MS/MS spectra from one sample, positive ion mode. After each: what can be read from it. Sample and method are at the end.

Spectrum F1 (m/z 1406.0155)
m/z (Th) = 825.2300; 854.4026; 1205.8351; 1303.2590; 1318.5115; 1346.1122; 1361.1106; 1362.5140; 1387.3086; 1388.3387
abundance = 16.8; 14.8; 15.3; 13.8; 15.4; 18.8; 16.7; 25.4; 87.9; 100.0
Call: Best ion formula, uncertain: C77H147O17P2+. This ion alone may not settle the call. Much of the strong signal is not assigned to this ion. Retention time: 25.8 min.

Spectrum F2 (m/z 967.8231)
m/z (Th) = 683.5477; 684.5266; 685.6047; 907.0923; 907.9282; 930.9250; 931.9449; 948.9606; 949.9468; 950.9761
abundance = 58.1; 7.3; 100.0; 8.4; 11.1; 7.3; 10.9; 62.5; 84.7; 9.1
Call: Best ion formula, uncertain: C57H112N2O7P+. This scan alone may not settle the call. Retention time: 25.8 min.

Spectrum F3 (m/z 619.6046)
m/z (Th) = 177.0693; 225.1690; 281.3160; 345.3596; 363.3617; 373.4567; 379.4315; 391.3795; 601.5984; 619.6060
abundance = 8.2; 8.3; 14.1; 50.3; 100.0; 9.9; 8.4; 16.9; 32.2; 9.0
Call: Best ion formula, uncertain: C41H79O3+. Retention time: 25.9 min.

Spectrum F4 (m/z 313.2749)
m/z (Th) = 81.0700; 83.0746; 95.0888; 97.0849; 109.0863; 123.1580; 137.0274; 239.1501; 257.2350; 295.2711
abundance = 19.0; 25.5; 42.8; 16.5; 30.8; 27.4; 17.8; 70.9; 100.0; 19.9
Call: Best ion formula, uncertain: C19H37O3+. Much of the strong signal is not assigned to this ion. Retention time: 26.0 min.

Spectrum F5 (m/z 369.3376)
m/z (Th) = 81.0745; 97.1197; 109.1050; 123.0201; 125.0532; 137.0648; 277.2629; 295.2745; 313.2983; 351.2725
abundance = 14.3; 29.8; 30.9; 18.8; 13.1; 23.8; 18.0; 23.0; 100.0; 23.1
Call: Best ion formula, uncertain: C23H45O3+. This scan alone may not settle the call. Much of the strong signal is not assigned to this ion. Retention time: 26.0 min.

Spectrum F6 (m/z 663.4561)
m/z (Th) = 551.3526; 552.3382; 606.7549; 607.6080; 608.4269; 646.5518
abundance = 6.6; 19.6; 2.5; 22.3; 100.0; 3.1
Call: Ion formula C42H64O4P+; adduct and structure open. This scan alone may not settle the call. Retention time: 26.4 min.

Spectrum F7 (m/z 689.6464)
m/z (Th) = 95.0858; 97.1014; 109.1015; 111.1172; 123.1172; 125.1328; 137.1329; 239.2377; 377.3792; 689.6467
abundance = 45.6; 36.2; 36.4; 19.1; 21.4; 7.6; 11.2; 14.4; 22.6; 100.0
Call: Best ion formula, uncertain: C45H85O4+. Estimated probability 0.52. Retention time: 26.6 min.
Peak assignments: m/z 95.0858 C7H11+; m/z 97.1014 C7H13+; m/z 109.1015 C8H13+; m/z 111.1172 C8H15+; m/z 123.1172 C9H15+; m/z 125.1328 C9H17+; m/z 137.1329 C10H17+; m/z 239.2377 C16H31O+; m/z 377.3792 C26H49O+; m/z 689.6467 C45H85O4+ precursor

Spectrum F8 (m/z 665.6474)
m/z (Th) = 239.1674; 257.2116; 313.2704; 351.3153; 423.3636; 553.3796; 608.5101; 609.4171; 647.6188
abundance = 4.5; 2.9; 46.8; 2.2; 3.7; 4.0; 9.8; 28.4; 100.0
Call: Best ion formula, uncertain: C43H85O4+. Much of the strong signal is not assigned to this ion. Retention time: 26.6 min.

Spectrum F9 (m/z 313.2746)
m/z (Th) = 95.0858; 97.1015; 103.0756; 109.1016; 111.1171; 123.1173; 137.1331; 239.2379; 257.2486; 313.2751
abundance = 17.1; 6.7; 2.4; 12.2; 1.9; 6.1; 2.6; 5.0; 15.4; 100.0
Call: Likely the lipid MG 16:0 (C19H38O4, [M+H-H2O]+). Estimated probability 0.74. Retention time: 26.6 min.
Peak assignments: m/z 95.0858 C7H11+; m/z 97.1015 C7H13+; m/z 103.0756 C5H11O2+; m/z 109.1016 C8H13+; m/z 111.1171 C8H15+; m/z 123.1173 C9H15+; m/z 137.1331 C10H17+; m/z 239.2379 C16H31O+ (C3H6O2 lost); m/z 257.2486 C16H33O2+ (C3H4O lost); m/z 313.2751 C19H37O3+ precursor

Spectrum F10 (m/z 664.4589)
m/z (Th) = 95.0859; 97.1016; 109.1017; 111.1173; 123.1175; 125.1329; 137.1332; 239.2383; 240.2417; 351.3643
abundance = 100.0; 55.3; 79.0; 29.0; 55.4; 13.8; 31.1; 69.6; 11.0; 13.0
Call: By mass alone: 137.1332 C10H17+, 125.1329 C9H17+, 123.1175 C9H15+, 111.1173 C8H15+, 109.1017 C8H13+, 97.1016 C7H13+, 95.0859 C7H11+. Formula candidates: C34H67NO9P+, score 0.14; C41H62NO6+, score 0.09. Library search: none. Retention time: 26.6 min.

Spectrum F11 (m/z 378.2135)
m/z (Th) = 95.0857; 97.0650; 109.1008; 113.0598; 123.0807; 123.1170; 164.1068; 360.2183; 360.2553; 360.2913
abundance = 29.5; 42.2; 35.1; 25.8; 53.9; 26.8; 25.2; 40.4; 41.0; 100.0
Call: By mass alone: 123.1170 C9H15+, 109.1008 C8H13+, 95.0857 C7H11+. No confident formula. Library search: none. Retention time: 26.9 min.

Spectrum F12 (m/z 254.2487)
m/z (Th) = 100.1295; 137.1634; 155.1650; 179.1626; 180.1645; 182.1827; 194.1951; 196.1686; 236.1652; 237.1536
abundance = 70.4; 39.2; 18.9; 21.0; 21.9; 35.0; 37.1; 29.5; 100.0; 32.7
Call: Best ion formula, uncertain: C16H32NO+. Much of the strong signal is not assigned to this ion. Retention time: 26.9 min.

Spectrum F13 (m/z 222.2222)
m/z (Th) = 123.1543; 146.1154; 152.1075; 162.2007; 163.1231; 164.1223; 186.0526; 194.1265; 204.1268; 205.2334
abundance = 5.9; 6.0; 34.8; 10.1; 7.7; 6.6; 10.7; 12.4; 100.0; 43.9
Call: Best ion formula, uncertain: C15H28N+. This scan alone may not settle the call. Much of the strong signal is not assigned to this ion. Retention time: 27.0 min.

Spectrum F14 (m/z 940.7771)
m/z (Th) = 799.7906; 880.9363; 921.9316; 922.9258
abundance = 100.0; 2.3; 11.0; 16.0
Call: Ion formula C55H107NO8P+; adduct and structure open. This scan alone may not settle the call. Estimated probability 0.97. Retention time: 27.1 min.
Peak assignments: m/z 799.7906 C54H103O3+

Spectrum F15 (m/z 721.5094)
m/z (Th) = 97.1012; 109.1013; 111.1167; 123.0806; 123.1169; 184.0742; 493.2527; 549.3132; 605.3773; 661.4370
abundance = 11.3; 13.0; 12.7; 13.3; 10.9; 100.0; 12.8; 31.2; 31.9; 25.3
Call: By mass alone: 123.1169 C9H15+, 111.1167 C8H15+, 109.1013 C8H13+, 97.1012 C7H13+. No confident formula. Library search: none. Retention time: 27.1 min.

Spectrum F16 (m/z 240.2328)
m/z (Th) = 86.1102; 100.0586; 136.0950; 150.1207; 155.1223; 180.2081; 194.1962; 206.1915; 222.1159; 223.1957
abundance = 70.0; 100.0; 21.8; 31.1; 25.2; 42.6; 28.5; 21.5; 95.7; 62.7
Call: Best ion formula, uncertain: C15H30NO+. Much of the strong signal is not assigned to this ion. Retention time: 27.2 min.

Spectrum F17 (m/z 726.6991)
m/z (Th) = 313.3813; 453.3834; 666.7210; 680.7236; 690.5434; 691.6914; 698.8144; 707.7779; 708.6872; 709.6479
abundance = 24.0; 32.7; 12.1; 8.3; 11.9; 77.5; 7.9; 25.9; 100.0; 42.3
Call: Likely the lipid Cer 45:0;O4 (C45H91NO5, [M+H]+). Retention time: 27.2 min.

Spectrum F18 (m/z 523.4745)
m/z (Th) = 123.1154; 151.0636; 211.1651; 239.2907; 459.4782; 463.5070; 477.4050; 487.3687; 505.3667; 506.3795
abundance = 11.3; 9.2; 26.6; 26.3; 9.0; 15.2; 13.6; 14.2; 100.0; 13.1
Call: Ion formula C33H63O4+; adduct and structure open. This scan alone may not settle the call. Much of the strong signal is not assigned to this ion. Retention time: 27.3 min.

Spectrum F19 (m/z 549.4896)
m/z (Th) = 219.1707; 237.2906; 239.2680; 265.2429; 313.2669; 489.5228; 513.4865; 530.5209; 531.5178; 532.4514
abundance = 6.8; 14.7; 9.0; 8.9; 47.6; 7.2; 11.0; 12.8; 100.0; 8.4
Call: Ion formula C35H65O4+; adduct and structure open. This scan alone may not settle the call. Much of the strong signal is not assigned to this ion. Retention time: 27.4 min.

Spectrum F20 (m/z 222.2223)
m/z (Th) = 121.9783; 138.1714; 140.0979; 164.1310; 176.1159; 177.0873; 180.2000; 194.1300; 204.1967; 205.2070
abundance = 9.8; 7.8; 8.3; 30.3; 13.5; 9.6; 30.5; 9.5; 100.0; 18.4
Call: Best ion formula, uncertain: C15H28N+. This scan alone may not settle the call. Much of the strong signal is not assigned to this ion. Retention time: 27.4 min.

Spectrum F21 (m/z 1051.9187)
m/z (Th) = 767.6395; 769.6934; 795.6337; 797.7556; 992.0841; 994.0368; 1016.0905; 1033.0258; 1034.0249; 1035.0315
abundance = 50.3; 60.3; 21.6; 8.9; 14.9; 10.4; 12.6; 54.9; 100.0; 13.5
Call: Best ion formula, uncertain: C63H124N2O7P+. This scan alone may not settle the call. Retention time: 27.5 min.

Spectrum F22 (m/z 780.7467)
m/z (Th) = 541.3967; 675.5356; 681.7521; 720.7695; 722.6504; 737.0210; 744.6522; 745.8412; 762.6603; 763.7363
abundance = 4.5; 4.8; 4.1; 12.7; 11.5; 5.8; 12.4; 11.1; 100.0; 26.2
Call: Best ion formula, uncertain: C49H98NO5+. Retention time: 27.7 min.

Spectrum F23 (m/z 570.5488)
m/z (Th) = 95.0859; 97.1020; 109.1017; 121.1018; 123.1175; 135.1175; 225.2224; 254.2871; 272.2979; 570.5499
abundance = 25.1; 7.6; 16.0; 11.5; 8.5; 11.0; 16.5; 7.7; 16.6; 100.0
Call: By mass alone: 135.1175 C10H15+, 123.1175 C9H15+, 121.1018 C9H13+, 109.1017 C8H13+, 97.1020 C7H13+, 95.0859 C7H11+. No confident formula. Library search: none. Retention time: 27.7 min.

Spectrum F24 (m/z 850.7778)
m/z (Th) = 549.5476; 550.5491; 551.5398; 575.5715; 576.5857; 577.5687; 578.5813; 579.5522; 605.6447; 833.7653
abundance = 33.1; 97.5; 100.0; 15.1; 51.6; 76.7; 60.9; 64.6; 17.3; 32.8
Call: Best ion formula, uncertain: C53H102NO6+. The selected precursor is its M+2 isotope peak. Retention time: 27.7 min.

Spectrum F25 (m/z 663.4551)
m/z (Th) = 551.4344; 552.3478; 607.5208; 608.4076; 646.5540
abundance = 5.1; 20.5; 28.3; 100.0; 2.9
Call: Best ion formula, uncertain: C42H64O4P+. This scan alone may not settle the call. Much of the strong signal is not assigned to this ion. Retention time: 27.8 min.

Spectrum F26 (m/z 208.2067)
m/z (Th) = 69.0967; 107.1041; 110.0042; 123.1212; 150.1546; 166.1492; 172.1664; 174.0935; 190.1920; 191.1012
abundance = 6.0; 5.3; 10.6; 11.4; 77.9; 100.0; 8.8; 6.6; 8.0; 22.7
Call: Best ion formula, uncertain: C14H26N+. This scan alone may not settle the call. Much of the strong signal is not assigned to this ion. Retention time: 28.1 min.

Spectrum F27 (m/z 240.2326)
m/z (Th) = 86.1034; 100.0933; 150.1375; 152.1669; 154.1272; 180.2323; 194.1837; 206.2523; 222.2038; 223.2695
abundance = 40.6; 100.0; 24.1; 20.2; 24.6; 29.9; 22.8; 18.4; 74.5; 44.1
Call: Best ion formula, uncertain: C15H30NO+. Much of the strong signal is not assigned to this ion. Retention time: 28.2 min.

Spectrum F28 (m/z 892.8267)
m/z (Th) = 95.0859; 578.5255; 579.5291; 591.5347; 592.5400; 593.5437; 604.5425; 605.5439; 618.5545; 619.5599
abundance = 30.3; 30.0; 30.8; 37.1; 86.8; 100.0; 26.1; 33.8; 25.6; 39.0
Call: Best ion formula, uncertain: C56H108NO6+. The selected precursor is its M+2 isotope peak. Estimated probability 0.87. Retention time: 28.4 min.

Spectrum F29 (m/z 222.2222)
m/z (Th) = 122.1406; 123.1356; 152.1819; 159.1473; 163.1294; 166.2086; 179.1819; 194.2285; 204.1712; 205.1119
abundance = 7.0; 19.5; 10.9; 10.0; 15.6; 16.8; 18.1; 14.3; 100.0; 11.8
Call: Best ion formula, uncertain: C15H28N+. Much of the strong signal is not assigned to this ion. Retention time: 28.5 min.

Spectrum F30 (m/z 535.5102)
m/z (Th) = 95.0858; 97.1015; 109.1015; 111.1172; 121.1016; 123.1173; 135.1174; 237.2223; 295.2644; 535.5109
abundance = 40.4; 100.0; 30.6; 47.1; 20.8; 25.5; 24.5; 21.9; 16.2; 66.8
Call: Best ion formula, uncertain: C35H67O3+. Estimated probability 0.58. Retention time: 28.5 min.
Peak assignments: m/z 95.0858 C7H11+; m/z 97.1015 C7H13+; m/z 109.1015 C8H13+; m/z 111.1172 C8H15+; m/z 121.1016 C9H13+; m/z 123.1173 C9H15+; m/z 135.1174 C10H15+; m/z 237.2223 C16H29O+; m/z 295.2644 C19H35O2+; m/z 535.5109 C35H67O3+ precursor

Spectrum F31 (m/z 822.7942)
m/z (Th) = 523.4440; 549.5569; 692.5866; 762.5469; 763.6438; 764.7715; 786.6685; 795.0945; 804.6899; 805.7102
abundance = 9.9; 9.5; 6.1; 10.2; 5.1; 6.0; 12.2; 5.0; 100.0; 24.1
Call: Best ion formula, uncertain: C52H104NO5+. Retention time: 28.8 min.

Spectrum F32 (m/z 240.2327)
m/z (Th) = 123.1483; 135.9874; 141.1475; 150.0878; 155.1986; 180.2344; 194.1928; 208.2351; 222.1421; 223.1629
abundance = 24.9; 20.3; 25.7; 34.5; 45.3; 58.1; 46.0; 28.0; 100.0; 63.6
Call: Best ion formula, uncertain: C15H30NO+. Much of the strong signal is not assigned to this ion. Retention time: 28.8 min.

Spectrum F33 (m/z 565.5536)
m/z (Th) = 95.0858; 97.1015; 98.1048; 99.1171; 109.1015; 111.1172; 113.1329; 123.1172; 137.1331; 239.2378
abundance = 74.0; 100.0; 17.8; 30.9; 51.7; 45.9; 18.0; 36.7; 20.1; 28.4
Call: By mass alone: 137.1331 C10H17+, 123.1172 C9H15+, 113.1329 C8H17+, 111.1172 C8H15+, 109.1015 C8H13+, 99.1171 C7H15+, 97.1015 C7H13+, 95.0858 C7H11+. Formula candidates: C37H73O3+, score 0.30. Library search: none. Retention time: 29.0 min.

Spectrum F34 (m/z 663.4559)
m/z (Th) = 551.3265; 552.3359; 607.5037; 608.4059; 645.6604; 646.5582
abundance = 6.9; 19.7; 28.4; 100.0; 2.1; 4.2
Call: Ion formula C42H64O4P+; adduct and structure open. This scan alone may not settle the call. Much of the strong signal is not assigned to this ion. Retention time: 29.1 min.

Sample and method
Organism: Homo sapiens
Instrument: LTQ Orbitrap Velos
Sample: strain: HEK293T-ACE2; time: 24 h; material: cells; treatment: mock infection
Project: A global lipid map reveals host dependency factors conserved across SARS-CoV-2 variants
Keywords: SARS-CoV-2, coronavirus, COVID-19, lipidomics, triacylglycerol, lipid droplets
